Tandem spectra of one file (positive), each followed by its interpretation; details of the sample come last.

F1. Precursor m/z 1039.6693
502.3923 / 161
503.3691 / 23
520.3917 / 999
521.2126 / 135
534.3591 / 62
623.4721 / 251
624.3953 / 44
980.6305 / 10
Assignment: Ion formula probably C52H101N2O14P2+. This scan alone may not settle the call. Much of the strong signal is not assigned to this ion. It comes off at 6.8 min.

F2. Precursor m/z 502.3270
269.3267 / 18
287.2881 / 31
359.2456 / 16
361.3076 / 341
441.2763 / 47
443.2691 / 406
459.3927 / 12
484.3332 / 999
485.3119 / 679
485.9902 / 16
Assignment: Ion formula probably C26H49NO6P+. This scan alone may not settle the call. Much of the strong signal is not assigned to this ion. It comes off at 6.8 min.

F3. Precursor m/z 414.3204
93.0698 / 22
121.0647 / 535 C8H9O+
133.0859 / 333
147.0805 / 63 C10H11O+
149.0962 / 15
150.0582 / 16
163.1118 / 16
165.0910 / 633 C10H13O2+
177.1121 / 81
183.1015 / 77 C10H15O3+
209.1173 / 198 C12H17O3+
226.2524 / 27
227.1282 / 53 C12H19O4+
244.2650 / 13
247.2059 / 102
271.1538 / 999 C14H23O5+
291.2315 / 134
301.1422 / 25
397.3003 / 19
Assignment: C23H44NO5+; most likely C23H40O5 as [M+NH4]+. No structure assigned. Estimated probability 0.97. It comes off at 6.9 min.
Chance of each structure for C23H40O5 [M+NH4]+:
  CCCCCCC(C)(C)c1ccc(OCCOCCOCCOCCO)cc1, p=0.30
  other, p=0.70

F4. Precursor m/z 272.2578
90.0547 / 34 C3H8NO2+
226.2533 / 6
244.2635 / 608 C15H34NO+ loss of CO
254.2480 / 247 C16H32NO+ loss of H2O
272.2585 / 999 C16H34NO2+ (precursor)
Assignment: C16H34NO2+; most likely C16H33NO2 as [M+H]+. No structure assigned. Estimated probability 0.84. It comes off at 7.0 min.

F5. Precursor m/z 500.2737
120.9660 / 30
145.9976 / 21
164.0082 / 18
176.9922 / 10
195.0026 / 27
337.2736 / 85 C21H37O3+
359.2554 / 21
377.2659 / 19
439.2216 / 141 C21H37NaO6P+ loss of C2H7NO
457.2321 / 999 C21H39NaO7P+ loss of C2H5N
Assignment: A weak lead: LPE 18:2, C23H44NO7P, [M+Na]+. Estimated probability 0.53. It comes off at 7.0 min.

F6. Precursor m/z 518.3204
104.1069 / 34
146.9818 / 999 C2H5NaO4P+
184.0736 / 17
239.2372 / 12
257.2480 / 17
313.2740 / 737 C19H37O3+
314.2773 / 64
335.2559 / 34
459.2485 / 994 C21H41NaO7P+ loss of C3H9N
460.2515 / 97
518.3221 / 213 C24H50NNaO7P+ (precursor)
Assignment: A weak lead: LPC 16:0, C24H50NO7P, [M+Na]+. Estimated probability 0.64. It comes off at 7.1 min.

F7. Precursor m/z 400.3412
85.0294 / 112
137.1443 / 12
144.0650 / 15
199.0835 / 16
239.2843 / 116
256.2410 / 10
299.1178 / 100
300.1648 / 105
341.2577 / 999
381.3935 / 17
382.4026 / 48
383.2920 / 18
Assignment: Composition C23H46NO4+; not identified further. This scan alone may not settle the call. It comes off at 7.2 min.

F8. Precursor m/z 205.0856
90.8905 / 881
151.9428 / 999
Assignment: Ion formula probably C12H13O3+. This scan alone may not settle the call. It comes off at 7.3 min.

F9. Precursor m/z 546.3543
104.1068 / 409 C5H14NO+
124.9998 / 17
146.9818 / 69
184.0733 / 999 C5H15NO4P+
258.1101 / 25
340.2927 / 26
363.2891 / 13
486.2675 / 42
487.2720 / 13
528.3450 / 96 C28H51NO6P+ loss of H2O
546.3555 / 179 C28H53NO7P+ (precursor)
Assignment: Probably LPC 20:3, C28H52NO7P, as [M+H]+. Estimated probability 0.72. It comes off at 7.3 min.

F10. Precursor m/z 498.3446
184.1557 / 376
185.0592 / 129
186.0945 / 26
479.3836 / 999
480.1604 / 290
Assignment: Ion formula probably C24H51NO7P+. What was isolated is the M+2 isotope of that ion. It comes off at 7.4 min.

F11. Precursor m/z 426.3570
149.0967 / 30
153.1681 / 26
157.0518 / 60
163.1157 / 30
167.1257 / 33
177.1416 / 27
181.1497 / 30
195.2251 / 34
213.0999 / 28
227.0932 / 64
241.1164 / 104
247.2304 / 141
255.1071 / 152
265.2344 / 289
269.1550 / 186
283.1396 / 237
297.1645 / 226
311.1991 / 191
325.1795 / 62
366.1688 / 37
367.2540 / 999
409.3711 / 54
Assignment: Composition C25H48NO4+; not identified further. This scan alone may not settle the call. Much of the strong signal is not assigned to this ion. It comes off at 7.4 min.

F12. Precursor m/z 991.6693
478.3736 / 170
479.3693 / 28
496.3669 / 999 C25H56NO4P2+
497.1754 / 171
510.3269 / 63
511.2932 / 12
599.4070 / 254
600.3231 / 61
932.5673 / 10
Assignment: Composition C48H101N2O14P2+; not identified further. This scan alone may not settle the call. Estimated probability 0.96. It comes off at 7.4 min.

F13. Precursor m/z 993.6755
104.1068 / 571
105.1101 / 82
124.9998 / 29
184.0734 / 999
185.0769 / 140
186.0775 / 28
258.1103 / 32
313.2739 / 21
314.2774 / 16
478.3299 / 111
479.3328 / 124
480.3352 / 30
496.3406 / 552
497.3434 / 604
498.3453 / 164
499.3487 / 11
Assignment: Ion formula probably C48H101N2O14P2+. What was isolated is the M+2 isotope of that ion. Estimated probability 0.82. It comes off at 7.4 min.

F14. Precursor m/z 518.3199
104.1067 / 384 C5H14NO+
146.9817 / 104 C2H5NaO4P+
313.2738 / 79 C19H37O3+
415.2216 / 18
459.2480 / 999 C21H41NaO7P+ loss of C3H9N
518.3218 / 47 C24H50NNaO7P+ (precursor)
Assignment: Probably LPC 16:0, C24H50NO7P, as [M+Na]+. Estimated probability 0.73. It comes off at 7.4 min.

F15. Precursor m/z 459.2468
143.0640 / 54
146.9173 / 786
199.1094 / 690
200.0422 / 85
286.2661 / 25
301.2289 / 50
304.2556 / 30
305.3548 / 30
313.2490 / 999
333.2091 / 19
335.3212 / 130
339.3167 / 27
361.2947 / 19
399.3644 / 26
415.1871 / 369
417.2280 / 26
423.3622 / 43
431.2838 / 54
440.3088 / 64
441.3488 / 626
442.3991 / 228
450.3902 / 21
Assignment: Ion formula probably C21H41NaO7P+. This scan alone may not settle the call. It comes off at 7.6 min.

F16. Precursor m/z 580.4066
104.1068 / 999 C5H14NO+
123.1162 / 81 C9H15+
147.1170 / 91 C11H15+
184.0732 / 861 C5H15NO4P+
208.1695 / 64 C13H22NO+
226.1806 / 177 C13H24NO2+
240.0998 / 62 C8H19NO5P+
253.9889 / 70
283.9945 / 185
284.0165 / 94
286.2723 / 136
298.0140 / 177
314.0091 / 104
316.0236 / 175
355.2150 / 112
498.2546 / 61
521.2002 / 129
524.2441 / 360
543.4625 / 83
549.7446 / 83
561.4747 / 154
562.4375 / 146
Assignment: Ion formula probably C28H59N3O7P+. This scan alone may not settle the call. Estimated probability 0.72. It comes off at 7.6 min.

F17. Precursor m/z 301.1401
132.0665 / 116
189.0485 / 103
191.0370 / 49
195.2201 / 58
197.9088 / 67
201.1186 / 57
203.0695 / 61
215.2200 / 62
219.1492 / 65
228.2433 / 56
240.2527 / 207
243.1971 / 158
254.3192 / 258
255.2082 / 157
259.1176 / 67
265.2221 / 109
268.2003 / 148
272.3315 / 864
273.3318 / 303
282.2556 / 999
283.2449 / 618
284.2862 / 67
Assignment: Ion formula probably C16H22NaO4+. This ion alone may not settle the call. It comes off at 7.8 min.

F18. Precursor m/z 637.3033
147.1171 / 17
184.0737 / 17
239.0472 / 17
295.1097 / 14
337.0241 / 87 C11H15O8P2+
393.0868 / 198 C15H23O8P2+
394.0899 / 20
469.1183 / 50 C21H27O8P2+
525.1807 / 420 C25H35O8P2+
526.1841 / 77
581.2429 / 999 C29H43O8P2+ loss of C4H8
582.2462 / 223
637.3062 / 133 C33H51O8P2+ (precursor)
Assignment: Ion formula probably C33H51O8P2+. Estimated probability 0.58. It comes off at 7.8 min.
Chance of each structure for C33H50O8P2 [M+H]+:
  CC(C)(C)c1ccc(OP2(=O)OCC3(CO2)COP(=O)(Oc2ccc(C(C)(C)C)cc2C(C)(C)C)OC3)c(C(C)(C)C)c1, p=0.47
  other, p=0.53

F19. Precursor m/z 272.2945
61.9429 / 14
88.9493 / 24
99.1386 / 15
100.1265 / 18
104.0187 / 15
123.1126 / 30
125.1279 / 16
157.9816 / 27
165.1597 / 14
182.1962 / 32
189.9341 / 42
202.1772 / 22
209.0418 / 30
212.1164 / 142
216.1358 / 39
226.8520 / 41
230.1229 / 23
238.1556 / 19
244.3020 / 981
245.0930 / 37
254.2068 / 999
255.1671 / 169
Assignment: Ion formula probably C17H38NO+. This scan alone may not settle the call. It comes off at 8.0 min.

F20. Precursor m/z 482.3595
104.1068 / 999 C5H14NO+
105.1100 / 32
124.9998 / 56 C2H6O4P+
184.0735 / 303 C5H15NO4P+
185.0771 / 10
464.3502 / 13
482.3600 / 735 C24H53NO6P+ (precursor)
Assignment: Probably LPC O-16:0, C24H52NO6P, as [M+H]+. Estimated probability 0.89. It comes off at 8.1 min.

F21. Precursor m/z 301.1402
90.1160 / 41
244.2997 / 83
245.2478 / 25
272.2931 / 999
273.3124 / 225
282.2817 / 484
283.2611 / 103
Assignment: Composition C16H22NaO4+; not identified further. This ion alone may not settle the call. Much of the strong signal is not assigned to this ion. It comes off at 8.2 min.

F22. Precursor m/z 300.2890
90.0547 / 18
272.2950 / 678 C17H38NO+ loss of CO
282.2793 / 283 C18H36NO+ loss of H2O
300.2895 / 999 C18H38NO2+ (precursor)
Assignment: C18H38NO2+; most likely C18H37NO2 as [M+H]+. No structure assigned. Estimated probability 0.77. It comes off at 8.6 min.

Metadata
Source: Homo sapiens
Method: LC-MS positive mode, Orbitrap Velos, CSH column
Material: plasma
Extract: modified Folch chloroform/methanol
Data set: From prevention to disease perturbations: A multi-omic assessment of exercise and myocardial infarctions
